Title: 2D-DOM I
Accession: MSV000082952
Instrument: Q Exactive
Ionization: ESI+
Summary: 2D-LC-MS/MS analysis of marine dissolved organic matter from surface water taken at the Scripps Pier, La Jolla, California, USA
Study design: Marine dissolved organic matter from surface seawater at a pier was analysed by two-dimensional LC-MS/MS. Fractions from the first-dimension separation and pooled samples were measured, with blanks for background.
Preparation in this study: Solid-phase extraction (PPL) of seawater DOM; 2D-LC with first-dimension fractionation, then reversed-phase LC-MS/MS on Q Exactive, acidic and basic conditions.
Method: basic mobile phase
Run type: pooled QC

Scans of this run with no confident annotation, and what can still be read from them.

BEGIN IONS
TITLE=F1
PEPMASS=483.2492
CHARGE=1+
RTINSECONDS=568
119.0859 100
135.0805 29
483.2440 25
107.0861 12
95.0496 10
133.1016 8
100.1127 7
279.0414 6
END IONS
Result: Tentative formulas, best first: C27H35N2O6+ 0.81. The first would be C27H34N2O6 as [M+H]+. Under C27H35N2O6+: fragment formulas: 135.0805 C9H11O+, 133.1016 C10H13+, 119.0859 C9H11+, 107.0861 C8H11+, 100.1127 C6H14N+, 95.0496 C6H7O+. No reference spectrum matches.

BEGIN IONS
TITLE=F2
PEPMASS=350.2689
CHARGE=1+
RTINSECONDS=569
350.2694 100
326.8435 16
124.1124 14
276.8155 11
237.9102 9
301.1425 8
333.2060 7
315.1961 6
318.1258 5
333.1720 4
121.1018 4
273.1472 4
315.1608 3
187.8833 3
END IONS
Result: Tentative composition C21H36NO3+.

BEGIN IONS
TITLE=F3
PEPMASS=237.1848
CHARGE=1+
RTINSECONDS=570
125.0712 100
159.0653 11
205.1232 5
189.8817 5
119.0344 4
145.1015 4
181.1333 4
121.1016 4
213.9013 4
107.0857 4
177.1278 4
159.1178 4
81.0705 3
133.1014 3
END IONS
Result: Tentative composition C15H25O2+. Much of the strong signal is not assigned to this ion.

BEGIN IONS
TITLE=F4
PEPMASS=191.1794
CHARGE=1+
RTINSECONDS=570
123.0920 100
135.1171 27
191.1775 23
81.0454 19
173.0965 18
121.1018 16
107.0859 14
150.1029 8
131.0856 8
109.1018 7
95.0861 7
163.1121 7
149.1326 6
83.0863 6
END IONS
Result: Tentative composition C14H23+.

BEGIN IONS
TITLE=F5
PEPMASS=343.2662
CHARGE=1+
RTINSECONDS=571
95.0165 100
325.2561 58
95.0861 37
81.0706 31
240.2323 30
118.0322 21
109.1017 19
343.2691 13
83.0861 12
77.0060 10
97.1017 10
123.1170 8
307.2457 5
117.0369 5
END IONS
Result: Ion C20H39O2S+, likely [M+H]+ of C20H38O2S; structure open. Estimated probability 0.75.
Peak formulas, by exact mass: 77.0060 C2H5OS+; 81.0706 C6H9+; 83.0861 C6H11+; 95.0165 C2H7O2S+; 95.0861 C7H11+; 97.1017 C7H13+; 109.1017 C8H13+; 117.0369 C5H9OS+; 123.1170 C9H15+; 307.2457 C20H35S+ (2 H2O lost); 325.2561 C20H37OS+ (H2O lost); 343.2691 C20H39O2S+ (precursor)
Chance of each structure for C20H38O2S [M+H]+: CCCCCC=CCC=CCCCCCCCCS(=O)CCO (in silico) (18%); something else (82%)

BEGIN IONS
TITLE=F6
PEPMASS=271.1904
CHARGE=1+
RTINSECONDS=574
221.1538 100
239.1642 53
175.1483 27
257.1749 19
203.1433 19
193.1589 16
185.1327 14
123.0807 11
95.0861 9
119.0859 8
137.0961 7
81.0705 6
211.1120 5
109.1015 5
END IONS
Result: A weak lead: FA 14:2;O2 methyl ester, C15H26O4, [M+H]+. Estimated probability 0.53.
Peak formulas, by exact mass: 81.0705 C6H9+ (C9H18O4 lost); 95.0861 C7H11+ (C8H16O4 lost); 109.1015 C8H13+ (C7H14O4 lost); 119.0859 C9H11+ (C6H16O4 lost); 123.0807 C8H11O+ (C7H16O3 lost); 137.0961 C9H13O+ (C6H14O3 lost); 175.1483 C13H19+ (C2H8O4 lost); 185.1327 C14H17+ (CH10O4 lost); 193.1589 C13H21O+ (C2H6O3 lost); 203.1433 C14H19O+ (CH8O3 lost); 221.1538 C14H21O2+ (CH6O2 lost); 239.1642 C14H23O3+ (CH4O lost); 257.1749 C14H25O4+ (CH2 lost)

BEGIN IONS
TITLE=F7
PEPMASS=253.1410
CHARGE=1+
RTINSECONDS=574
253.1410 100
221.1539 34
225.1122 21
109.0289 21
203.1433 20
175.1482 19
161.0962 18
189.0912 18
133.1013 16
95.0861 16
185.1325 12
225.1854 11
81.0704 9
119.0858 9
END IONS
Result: Tentative composition C12H22NaO4+. Estimated probability 0.78.
Peak formulas, by exact mass: 81.0704 C6H9+ (C6H13NaO4 lost); 95.0861 C7H11+ (C5H11NaO4 lost); 109.0289 C6H5O2+ (C6H17NaO2 lost); 119.0858 C9H11+ (C3H11NaO4 lost); 133.1013 C10H13+ (C2H9NaO4 lost); 161.0962 C11H13O+ (CH9NaO3 lost); 253.1410 C12H22NaO4+ (precursor)

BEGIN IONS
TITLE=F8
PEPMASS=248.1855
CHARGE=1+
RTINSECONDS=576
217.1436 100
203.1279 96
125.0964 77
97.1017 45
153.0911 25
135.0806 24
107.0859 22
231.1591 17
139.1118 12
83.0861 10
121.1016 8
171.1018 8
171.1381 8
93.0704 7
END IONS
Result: Tentatively 9-O-ethyl 1-O-methyl nonanedioate, CCOC(=O)CCCCCCCC(=O)OC or a related isomer (C12H22O4, [M+NH4]+). Class: Fatty Acyls. Estimated probability 0.50.
Peak formulas, by exact mass: 83.0861 C6H11+ (C6H15NO4 lost); 93.0704 C7H9+ (C5H17NO4 lost); 97.1017 C7H13+ (C5H13NO4 lost); 107.0859 C8H11+ (C4H15NO4 lost); 121.1016 C9H13+ (C3H13NO4 lost); 125.0964 C8H13O+ (C4H13NO3 lost); 135.0806 C9H11O+ (C3H15NO3 lost); 139.1118 C9H15O+ (C3H11NO3 lost); 153.0911 C9H13O2+ (C3H13NO2 lost); 171.1018 C9H15O3+ (C3H11NO lost); 171.1381 C10H19O2+ (C2H7NO2 lost); 203.1279 C10H19O4+ (C2H7N lost); 217.1436 C11H21O4+ (CH5N lost); 231.1591 C12H23O4+ (NH3 lost)
Chance of each structure for C12H22O4 [M+NH4]+: 9-O-ethyl 1-O-methyl nonanedioate, CCOC(=O)CCCCCCCC(=O)OC (22%); 10-ethoxy-10-oxodecanoic acid, CCOC(=O)CCCCCCCCC(=O)O (5%); something else (73%)

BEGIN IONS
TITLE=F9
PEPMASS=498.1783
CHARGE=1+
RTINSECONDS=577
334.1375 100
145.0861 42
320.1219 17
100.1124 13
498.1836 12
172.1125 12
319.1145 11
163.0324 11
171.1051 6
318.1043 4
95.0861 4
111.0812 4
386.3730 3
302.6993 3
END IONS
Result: By mass alone: 172.1125 C12H14N+, 145.0861 C7H13O3+, 100.1124 C6H14N+. No confident formula. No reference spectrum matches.

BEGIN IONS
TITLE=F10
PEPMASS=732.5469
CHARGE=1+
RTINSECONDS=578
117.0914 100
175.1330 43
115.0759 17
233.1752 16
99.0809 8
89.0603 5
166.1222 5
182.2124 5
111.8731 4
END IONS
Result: Likely PPG (12), CC(O)COC(C)COC(C)COC(C)COC(C)COC(C)COC(C)COC(C)COC(C)COC(C)COC(C)COC(C)CO (C36H74O13, [M+NH4]+). Class: Organooxygen compounds. Estimated probability 0.88.
Peak formulas, by exact mass: 89.0603 C4H9O2+ (piece *COC(C)CO); 99.0809 C6H11O+; 115.0759 C6H11O2+; 117.0914 C6H13O2+; 166.1222 C10H16NO+; 175.1330 C9H19O3+; 233.1752 C12H25O4+
Chance of each structure for C36H74O13 [M+NH4]+: PPG (12), CC(O)COC(C)COC(C)COC(C)COC(C)COC(C)COC(C)COC(C)COC(C)COC(C)COC(C)COC(C)CO (88%); something else (12%)

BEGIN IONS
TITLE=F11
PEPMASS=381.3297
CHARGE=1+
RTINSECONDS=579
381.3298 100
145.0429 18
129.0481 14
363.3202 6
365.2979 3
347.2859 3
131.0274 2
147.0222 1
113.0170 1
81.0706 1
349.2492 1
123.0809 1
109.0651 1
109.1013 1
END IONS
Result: Neutral losses: H2O to 363.3202. By mass alone: 123.0809 C8H11O+. No confident formula. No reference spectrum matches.

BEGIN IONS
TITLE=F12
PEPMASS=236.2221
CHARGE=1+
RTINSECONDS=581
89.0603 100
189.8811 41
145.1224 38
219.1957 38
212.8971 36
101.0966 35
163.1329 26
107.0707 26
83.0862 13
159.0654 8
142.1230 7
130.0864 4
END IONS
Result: Likely 1-[2-(2-butoxyethoxy)ethoxy]butane, CCCCOCCOCCOCCCC (C12H26O3, [M+NH4]+). Class: Organooxygen compounds. Estimated probability 0.79.
Peak formulas, by exact mass: 83.0862 C6H11+ (C6H19NO3 lost); 101.0966 C6H13O+ (piece *CCOCCCC); 107.0707 C4H11O3+ (C8H19N lost); 163.1329 C8H19O3+ (piece *OCCOCCOCCCC); 219.1957 C12H27O3+ (NH3 lost)
Chance of each structure for C12H26O3 [M+NH4]+: 1-[2-(2-butoxyethoxy)ethoxy]butane, CCCCOCCOCCOCCCC (79%); something else (21%)

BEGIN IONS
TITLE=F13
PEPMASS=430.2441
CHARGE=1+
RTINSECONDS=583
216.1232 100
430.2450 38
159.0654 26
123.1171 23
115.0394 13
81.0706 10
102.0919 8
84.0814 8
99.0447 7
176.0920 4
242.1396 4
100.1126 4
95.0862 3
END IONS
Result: Likely COC(=O)CCC(=O)OCCN1C(C)(C)CC(OC(=O)CCC(=O)OC)CC1(C)C (C21H35NO8, [M+H]+). Class: Carboxylic acids and derivatives. Estimated probability 0.76.
Peak formulas, by exact mass: 81.0706 C6H9+; 84.0814 C5H10N+ tetrahydropyridinium (piperidine type); 99.0447 C5H7O2+; 102.0919 C5H12NO+; 115.0394 C5H7O3+ (piece *C(=O)CCC(=O)OC); 123.1171 C9H15+; 159.0654 C7H11O4+ (piece *CCOC(=O)CCC(=O)OC); 176.0920 C7H14NO4+; 216.1232 C10H18NO4+; 430.2450 C21H36NO8+ (precursor)
Chance of each structure for C21H35NO8 [M+H]+: COC(=O)CCC(=O)OCCN1C(C)(C)CC(OC(=O)CCC(=O)OC)CC1(C)C (76%); something else (24%)

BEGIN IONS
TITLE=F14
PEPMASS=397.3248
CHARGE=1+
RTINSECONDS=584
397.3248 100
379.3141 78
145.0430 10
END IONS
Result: Neutral losses: H2O to 379.3141. Tentative formulas, best first: C23H45N2OS+ 0.45. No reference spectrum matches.

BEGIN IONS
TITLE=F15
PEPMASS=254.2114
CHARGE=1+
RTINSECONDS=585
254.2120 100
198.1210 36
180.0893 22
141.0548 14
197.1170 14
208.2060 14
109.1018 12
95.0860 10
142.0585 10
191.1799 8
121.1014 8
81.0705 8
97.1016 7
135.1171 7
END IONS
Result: The ion is C15H28NO2+. Estimated probability 0.90.
Peak formulas, by exact mass: 81.0705 C6H9+ (C9H19NO2 lost); 95.0860 C7H11+ (C8H17NO2 lost); 97.1016 C7H13+ (C8H15NO2 lost); 109.1018 C8H13+ (C7H15NO2 lost); 121.1014 C9H13+ (C6H15NO2 lost); 135.1171 C10H15+ (C5H13NO2 lost); 191.1799 C14H23+ (CH5NO2 lost); 208.2060 C14H26N+ (CH2O2 lost); 254.2120 C15H28NO2+ (precursor)

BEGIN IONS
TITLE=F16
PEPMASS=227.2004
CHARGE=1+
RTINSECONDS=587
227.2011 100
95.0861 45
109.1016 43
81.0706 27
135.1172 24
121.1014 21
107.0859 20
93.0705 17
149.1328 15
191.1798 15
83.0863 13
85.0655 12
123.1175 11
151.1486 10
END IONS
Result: Ion C14H27O2+, likely [M+H]+ of C14H26O2; structure open. Estimated probability 0.88.
Peak formulas, by exact mass: 81.0706 C6H9+ (C8H18O2 lost); 83.0863 C6H11+ (C8H16O2 lost); 85.0655 C5H9O+ (C9H18O lost); 93.0705 C7H9+ (C7H18O2 lost); 95.0861 C7H11+ (C7H16O2 lost); 107.0859 C8H11+ (C6H16O2 lost); 109.1016 C8H13+ (C6H14O2 lost); 121.1014 C9H13+ (C5H14O2 lost); 123.1175 C9H15+ (C5H12O2 lost); 149.1328 C11H17+ (C3H10O2 lost); 151.1486 C11H19+ (C3H8O2 lost); 191.1798 C14H23+ (2 H2O lost); 227.2011 C14H27O2+ (precursor)
Chance of each structure for C14H26O2 [M+H]+: 14-hydroxytetradec-9-en-2-one, CC(=O)CCCCCCC=CCCCCO (26%); something else (74%)

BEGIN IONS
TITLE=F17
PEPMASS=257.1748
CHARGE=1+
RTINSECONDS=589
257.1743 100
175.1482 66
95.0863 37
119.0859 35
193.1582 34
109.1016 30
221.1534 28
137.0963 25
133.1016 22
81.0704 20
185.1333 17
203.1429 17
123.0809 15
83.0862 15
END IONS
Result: Ion C14H25O4+, likely [M+H]+ of C14H24O4; structure open. Class: Fatty Acyls. Estimated probability 0.93.
Peak formulas, by exact mass: 81.0704 C6H9+ (C8H16O4 lost); 83.0862 C6H11+ (C8H14O4 lost); 95.0863 C7H11+ (C7H14O4 lost); 109.1016 C8H13+ (C6H12O4 lost); 119.0859 C9H11+ (C5H14O4 lost); 123.0809 C8H11O+ (C6H14O3 lost); 133.1016 C10H13+ (C4H12O4 lost); 137.0963 C9H13O+ (C5H12O3 lost); 175.1482 C13H19+ (CH6O4 lost); 185.1333 C14H17+ (H8O4 lost); 193.1582 C13H21O+ (CH2O2 + H2O lost); 203.1429 C14H19O+ (3 H2O lost); 221.1534 C14H21O2+ (2 H2O lost); 257.1743 C14H25O4+ (precursor)

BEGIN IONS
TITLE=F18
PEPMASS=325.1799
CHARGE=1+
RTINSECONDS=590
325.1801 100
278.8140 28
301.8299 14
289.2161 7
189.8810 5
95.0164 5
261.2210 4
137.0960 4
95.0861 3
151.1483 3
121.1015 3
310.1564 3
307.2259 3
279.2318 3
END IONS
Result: By mass alone: 151.1483 C11H19+, 137.0960 C9H13O+, 121.1015 C9H13+, 95.0861 C7H11+. No confident formula. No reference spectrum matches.

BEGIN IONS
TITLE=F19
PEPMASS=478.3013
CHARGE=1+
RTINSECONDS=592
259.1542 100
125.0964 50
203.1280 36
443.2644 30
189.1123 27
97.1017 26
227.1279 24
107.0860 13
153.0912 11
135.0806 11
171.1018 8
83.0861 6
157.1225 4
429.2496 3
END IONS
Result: Tentative composition C23H44NO9+.
Peak formulas, by exact mass: 83.0861 C6H11+; 97.1017 C7H13+; 107.0860 C8H11+; 125.0964 C8H13O+; 135.0806 C9H11O+; 153.0912 C9H13O2+; 171.1018 C9H15O3+; 189.1123 C9H17O4+; 203.1280 C10H19O4+; 227.1279 C12H19O4+; 259.1542 C13H23O5+; 443.2644 C23H39O8+ (H2O + NH3 lost)

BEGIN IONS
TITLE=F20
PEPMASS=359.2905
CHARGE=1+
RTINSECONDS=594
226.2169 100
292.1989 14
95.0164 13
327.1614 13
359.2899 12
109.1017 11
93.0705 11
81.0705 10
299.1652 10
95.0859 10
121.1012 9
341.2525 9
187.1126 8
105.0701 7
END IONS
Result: Tentative composition C19H39N2O4+. Estimated probability 0.57.
Peak formulas, by exact mass: 81.0705 C6H9+; 93.0705 C7H9+; 95.0859 C7H11+; 105.0701 C8H9+; 109.1017 C8H13+; 121.1012 C9H13+; 187.1126 C13H15O+ (C6H24N2O3 lost); 226.2169 C14H28NO+ (C5H11NO3 lost); 359.2899 C19H39N2O4+ (precursor)
Chance of each structure for C19H38N2O4 [M+H]+: CCCCCCCCCCCC(=O)NCCN(CCO)CCC(=O)O (49%); something else (51%)

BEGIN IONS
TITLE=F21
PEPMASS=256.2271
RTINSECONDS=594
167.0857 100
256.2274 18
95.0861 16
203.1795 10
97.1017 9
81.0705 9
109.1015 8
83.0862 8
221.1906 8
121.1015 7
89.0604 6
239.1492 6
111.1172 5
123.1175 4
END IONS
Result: The ion is C15H30NO2+. This scan alone may not settle the call. Much of the strong signal is not assigned to this ion.

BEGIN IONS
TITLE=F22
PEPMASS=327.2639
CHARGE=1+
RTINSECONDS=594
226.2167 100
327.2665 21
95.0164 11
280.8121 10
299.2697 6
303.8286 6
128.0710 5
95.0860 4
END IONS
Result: Ion C18H35N2O3+, likely [M+H]+ of C18H34N2O3; structure open. Estimated probability 0.79.
Peak formulas, by exact mass: 95.0860 C7H11+; 128.0710 C6H10NO2+ (C12H25NO lost); 226.2167 C14H28NO+ (C4H7NO2 lost); 299.2697 C17H35N2O2+ (CO lost); 327.2665 C18H35N2O3+ (precursor)

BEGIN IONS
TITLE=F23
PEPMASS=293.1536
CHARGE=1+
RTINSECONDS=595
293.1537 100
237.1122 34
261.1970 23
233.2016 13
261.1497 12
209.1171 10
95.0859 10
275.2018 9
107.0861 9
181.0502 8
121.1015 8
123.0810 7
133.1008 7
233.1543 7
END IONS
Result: By mass alone: 123.0810 C8H11O+, 121.1015 C9H13+, 107.0861 C8H11+, 95.0859 C7H11+. No confident formula. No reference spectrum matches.

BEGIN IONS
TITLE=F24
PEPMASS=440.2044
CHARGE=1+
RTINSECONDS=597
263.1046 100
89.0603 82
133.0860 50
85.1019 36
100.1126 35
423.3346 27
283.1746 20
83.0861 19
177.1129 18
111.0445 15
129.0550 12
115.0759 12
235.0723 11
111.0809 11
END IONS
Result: By mass alone: 133.0860 C6H13O3+, 129.0550 C6H9O3+, 115.0759 C6H11O2+, 111.0809 C7H11O+, 111.0445 C6H7O2+, 100.1126 C6H14N+, 89.0603 C4H9O2+, 83.0861 C6H11+. Possible markers: 133.0860 (polyethylene glycol unit), 89.0603 (polyethylene glycol unit). No confident formula. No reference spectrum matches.

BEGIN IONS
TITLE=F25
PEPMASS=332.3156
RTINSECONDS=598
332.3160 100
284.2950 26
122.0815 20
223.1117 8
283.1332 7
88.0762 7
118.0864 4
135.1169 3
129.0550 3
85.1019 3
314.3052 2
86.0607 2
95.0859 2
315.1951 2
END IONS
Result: Tentative composition C19H42NO3+. Estimated probability 0.84.
Peak formulas, by exact mass: 85.1019 C6H13+; 95.0859 C7H11+; 135.1169 C10H15+ (C9H27NO3 lost); 284.2950 C18H38NO+ (CH4O2 lost); 314.3052 C19H40NO2+ (H2O lost); 332.3160 C19H42NO3+ (precursor)

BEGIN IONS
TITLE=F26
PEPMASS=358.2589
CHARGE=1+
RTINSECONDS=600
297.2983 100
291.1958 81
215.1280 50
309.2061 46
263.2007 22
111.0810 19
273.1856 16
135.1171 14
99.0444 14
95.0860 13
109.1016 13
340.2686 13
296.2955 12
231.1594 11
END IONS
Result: Ion C19H36NO5+, likely [M+NH4]+ of C19H32O5; structure open. Estimated probability 0.96.
Peak formulas, by exact mass: 95.0860 C7H11+; 99.0444 C5H7O2+; 109.1016 C8H13+; 111.0810 C7H11O+; 135.1171 C10H15+; 215.1280 C11H19O4+ (C8H17NO lost); 231.1594 C12H23O4+ (C7H13NO lost); 263.2007 C17H27O2+ (C2H9NO3 lost); 273.1856 C18H25O2+ (CH11NO3 lost); 291.1958 C18H27O3+ (CH9NO2 lost); 309.2061 C18H29O4+ (CH7NO lost)

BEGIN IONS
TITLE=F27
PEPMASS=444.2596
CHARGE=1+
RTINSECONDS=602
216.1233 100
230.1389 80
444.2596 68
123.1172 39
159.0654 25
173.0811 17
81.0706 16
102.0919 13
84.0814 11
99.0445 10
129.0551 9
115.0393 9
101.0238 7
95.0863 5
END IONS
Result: Tentative composition C22H38NO8+. Estimated probability 0.69.
Peak formulas, by exact mass: 81.0706 C6H9+; 84.0814 C5H10N+; 95.0863 C7H11+; 99.0445 C5H7O2+; 101.0238 C4H5O3+; 102.0919 C5H12NO+; 115.0393 C5H7O3+; 123.1172 C9H15+; 129.0551 C6H9O3+; 159.0654 C7H11O4+; 173.0811 C8H13O4+; 216.1233 C10H18NO4+; 230.1389 C11H20NO4+; 444.2596 C22H38NO8+ (precursor)
Chance of each structure for C22H37NO8 [M+H]+: CCOC(=O)CCC(=O)OCCN1C(C)(C)CC(OC(=O)CCC(=O)OC)CC1(C)C (in silico) (12%); something else (88%)

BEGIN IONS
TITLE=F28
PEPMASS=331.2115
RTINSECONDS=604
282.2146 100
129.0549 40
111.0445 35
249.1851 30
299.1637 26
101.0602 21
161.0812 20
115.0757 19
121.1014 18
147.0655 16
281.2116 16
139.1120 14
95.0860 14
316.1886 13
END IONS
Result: Ion C17H31O6+, likely [M+H]+ of C17H30O6; structure open. Estimated probability 0.90.
Peak formulas, by exact mass: 95.0860 C7H11+; 101.0602 C5H9O2+; 111.0445 C6H7O2+; 115.0757 C6H11O2+; 121.1014 C9H13+; 129.0549 C6H9O3+; 139.1120 C9H15O+ (C8H16O5 lost); 147.0655 C6H11O4+ (C11H20O2 lost); 161.0812 C7H13O4+ (C10H18O2 lost); 249.1851 C16H25O2+ (CH6O4 lost)

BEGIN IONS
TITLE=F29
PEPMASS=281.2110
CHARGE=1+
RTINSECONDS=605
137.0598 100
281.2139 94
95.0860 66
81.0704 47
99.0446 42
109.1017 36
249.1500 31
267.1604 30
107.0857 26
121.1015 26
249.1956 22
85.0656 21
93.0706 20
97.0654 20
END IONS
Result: Tentative formulas, best first: C17H29O3+ 0.80. Under C17H29O3+: fragments: 137.0598 C8H9O2+, 121.1015 C9H13+, 109.1017 C8H13+, 107.0857 C8H11+, 99.0446 C5H7O2+, 97.0654 C6H9O+, 95.0860 C7H11+, 93.0706 C7H9+, 85.0656 C5H9O+, 81.0704 C6H9+. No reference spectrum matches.
